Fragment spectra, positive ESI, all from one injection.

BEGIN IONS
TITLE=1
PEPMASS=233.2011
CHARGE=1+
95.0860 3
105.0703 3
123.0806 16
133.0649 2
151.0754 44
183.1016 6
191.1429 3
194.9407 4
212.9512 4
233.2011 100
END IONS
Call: Ion formula probably C15H25N2+. This ion alone may not settle the call. Retention time: 5.3 min.

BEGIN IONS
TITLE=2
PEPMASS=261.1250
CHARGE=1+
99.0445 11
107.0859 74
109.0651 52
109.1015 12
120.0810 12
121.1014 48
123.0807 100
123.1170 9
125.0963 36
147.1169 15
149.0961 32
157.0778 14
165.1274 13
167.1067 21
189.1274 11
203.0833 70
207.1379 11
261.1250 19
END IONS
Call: Tentative formulas, best first: C12H22O4P+ (84% of fragment height); C13H22ClO3+ (94% of fragment height). The first would be C12H21O4P as [M+H]+. Under C12H22O4P+: fragments: 203.0833 C9H16O3P+, 165.1274 C11H17O+, 149.0961 C10H13O+, 147.1169 C11H15+, 125.0963 C8H13O+, 123.1170 C9H15+, 123.0807 C8H11O+, 121.1014 C9H13+, 109.1015 C8H13+, 109.0651 C7H9O+, 107.0859 C8H11+. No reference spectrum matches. Retention time: 5.3 min.

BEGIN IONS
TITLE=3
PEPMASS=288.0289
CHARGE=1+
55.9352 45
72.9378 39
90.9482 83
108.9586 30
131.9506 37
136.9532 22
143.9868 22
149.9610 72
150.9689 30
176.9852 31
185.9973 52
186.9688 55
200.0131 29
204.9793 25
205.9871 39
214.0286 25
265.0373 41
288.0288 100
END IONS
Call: Likely inorganic or metal-containing ion. Retention time: 5.3 min.

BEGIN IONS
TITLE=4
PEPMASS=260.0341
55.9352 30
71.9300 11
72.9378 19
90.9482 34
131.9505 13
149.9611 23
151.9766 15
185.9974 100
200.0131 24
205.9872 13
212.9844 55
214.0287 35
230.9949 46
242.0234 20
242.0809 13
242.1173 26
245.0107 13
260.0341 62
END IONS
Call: Probably not a sample metabolite as such: iron adduct ion, FeC9H16O5+. Retention time: 5.3 min.

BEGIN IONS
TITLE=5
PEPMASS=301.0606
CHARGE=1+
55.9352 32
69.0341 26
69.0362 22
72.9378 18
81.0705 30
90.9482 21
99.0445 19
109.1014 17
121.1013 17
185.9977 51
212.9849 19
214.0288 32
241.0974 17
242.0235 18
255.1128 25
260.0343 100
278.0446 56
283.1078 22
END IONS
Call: Fragments with one fitting formula: 109.1014 C8H13+, 99.0445 C5H7O2+. No formula scored well. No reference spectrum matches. Retention time: 5.4 min.

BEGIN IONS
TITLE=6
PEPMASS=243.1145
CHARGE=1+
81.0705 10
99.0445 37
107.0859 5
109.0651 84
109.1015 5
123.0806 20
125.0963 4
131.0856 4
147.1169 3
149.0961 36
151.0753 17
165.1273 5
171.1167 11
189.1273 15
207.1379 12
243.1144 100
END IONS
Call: Ion formula probably C13H20ClO2+. This spectrum alone may not be enough to confirm it. Retention time: 5.4 min.
Peaks: m/z 81.0705 C6H9+ | m/z 99.0445 C5H7O2+ | m/z 107.0859 C8H11+ | m/z 109.0651 C7H9O+ | m/z 109.1015 C8H13+ | m/z 123.0806 C8H11O+ | m/z 125.0963 C8H13O+ | m/z 131.0856 C10H11+ | m/z 147.1169 C11H15+ | m/z 149.0961 C10H13O+ | m/z 151.0753 C9H11O2+ | m/z 165.1273 C11H17O+ | m/z 171.1167 C13H15+ | m/z 189.1273 C13H17O+ | m/z 207.1379 C13H19O2+ | m/z 243.1144 precursor

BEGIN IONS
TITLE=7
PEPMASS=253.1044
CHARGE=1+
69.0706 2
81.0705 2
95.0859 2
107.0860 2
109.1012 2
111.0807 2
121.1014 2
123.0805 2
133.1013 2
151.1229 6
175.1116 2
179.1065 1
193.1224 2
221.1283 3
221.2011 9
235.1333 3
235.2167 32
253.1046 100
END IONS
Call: Ion formula C11H18NaO5+; adduct and structure open. This ion alone may not settle the call. Retention time: 5.4 min.

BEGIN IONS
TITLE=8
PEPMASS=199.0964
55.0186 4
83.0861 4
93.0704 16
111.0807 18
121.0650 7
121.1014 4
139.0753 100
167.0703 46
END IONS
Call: Likely formula C10H14O4 ([M+H]+, ion C10H15O4+). Retention time: 5.5 min.
Peaks: m/z 55.0186 C3H3O+ | m/z 83.0861 C6H11+ | m/z 93.0704 C7H9+ | m/z 111.0807 C7H11O+ | m/z 121.0650 C8H9O+ | m/z 121.1014 C9H13+ | m/z 139.0753 C8H11O2+ | m/z 167.0703 C9H11O3+

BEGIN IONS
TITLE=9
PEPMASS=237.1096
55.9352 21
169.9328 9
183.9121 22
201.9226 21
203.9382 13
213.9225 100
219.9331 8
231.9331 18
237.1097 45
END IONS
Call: Ion formula C11H18NaO4+; adduct and structure open. This ion alone may not settle the call. Much of the strong signal is not assigned to this ion. Retention time: 5.5 min.

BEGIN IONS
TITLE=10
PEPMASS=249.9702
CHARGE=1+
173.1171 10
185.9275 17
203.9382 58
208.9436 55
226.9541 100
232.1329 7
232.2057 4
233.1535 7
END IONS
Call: Likely inorganic or metal-containing ion. Retention time: 5.5 min.

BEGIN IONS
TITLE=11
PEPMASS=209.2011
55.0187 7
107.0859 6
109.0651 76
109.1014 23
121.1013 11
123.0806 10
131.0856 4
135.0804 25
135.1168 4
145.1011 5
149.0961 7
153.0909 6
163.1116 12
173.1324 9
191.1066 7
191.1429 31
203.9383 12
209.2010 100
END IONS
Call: Fragments with one fitting formula: 135.1168 C10H15+, 121.1013 C9H13+, 109.1014 C8H13+, 107.0859 C8H11+. No formula scored well. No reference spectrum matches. Retention time: 5.6 min.

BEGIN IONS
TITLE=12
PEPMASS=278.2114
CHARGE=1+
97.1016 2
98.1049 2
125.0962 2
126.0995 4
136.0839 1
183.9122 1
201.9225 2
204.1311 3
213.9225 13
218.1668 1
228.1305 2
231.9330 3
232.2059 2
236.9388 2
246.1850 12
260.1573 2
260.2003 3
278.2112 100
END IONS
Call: Ion formula probably C17H28NO2+. Retention time: 5.6 min.

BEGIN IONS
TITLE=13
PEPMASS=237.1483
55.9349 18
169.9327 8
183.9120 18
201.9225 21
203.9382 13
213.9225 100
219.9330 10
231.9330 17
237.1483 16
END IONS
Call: Ion formula C14H21O3+; adduct and structure open. A better scan would help confirm this. Much of the strong signal is not assigned to this ion. Retention time: 5.7 min.

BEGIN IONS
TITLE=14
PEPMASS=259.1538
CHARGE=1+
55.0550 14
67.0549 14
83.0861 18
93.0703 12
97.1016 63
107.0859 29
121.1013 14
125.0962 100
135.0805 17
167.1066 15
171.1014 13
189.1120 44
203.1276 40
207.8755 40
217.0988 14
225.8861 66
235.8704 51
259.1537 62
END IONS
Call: Likely formula C13H22O5 ([M+H]+, ion C13H23O5+). Retention time: 5.7 min.
Peaks: m/z 55.0550 C4H7+ | m/z 67.0549 C5H7+ | m/z 83.0861 C6H11+ | m/z 93.0703 C7H9+ | m/z 97.1016 C7H13+ | m/z 107.0859 C8H11+ | m/z 121.1013 C9H13+ | m/z 125.0962 C8H13O+ | m/z 135.0805 C9H11O+ | m/z 167.1066 C10H15O2+ | m/z 171.1014 C9H15O3+ | m/z 189.1120 C9H17O4+ | m/z 203.1276 C10H19O4+ | m/z 259.1537 precursor

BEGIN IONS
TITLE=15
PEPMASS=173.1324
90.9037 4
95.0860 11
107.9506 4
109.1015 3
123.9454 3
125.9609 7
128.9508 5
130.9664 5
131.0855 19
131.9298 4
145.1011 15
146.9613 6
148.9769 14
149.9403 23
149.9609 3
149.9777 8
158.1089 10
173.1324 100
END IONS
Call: Ion formula probably C13H17+. Retention time: 5.8 min.

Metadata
Source given for the study: environmental samples
Preparation in this study: PPL solid-phase extraction of DOM; reversed-phase LC-MS/MS, mostly positive mode, on Orbitrap instruments (Q Exactive, Q Exactive HF, LTQ Orbitrap Elite, ID-X).
Study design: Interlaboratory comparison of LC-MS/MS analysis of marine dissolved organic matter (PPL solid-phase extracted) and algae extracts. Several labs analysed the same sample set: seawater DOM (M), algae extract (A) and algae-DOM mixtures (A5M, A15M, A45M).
Material: algae extract
Method: laboratory 9
Extract: PPL solid-phase extraction
Study: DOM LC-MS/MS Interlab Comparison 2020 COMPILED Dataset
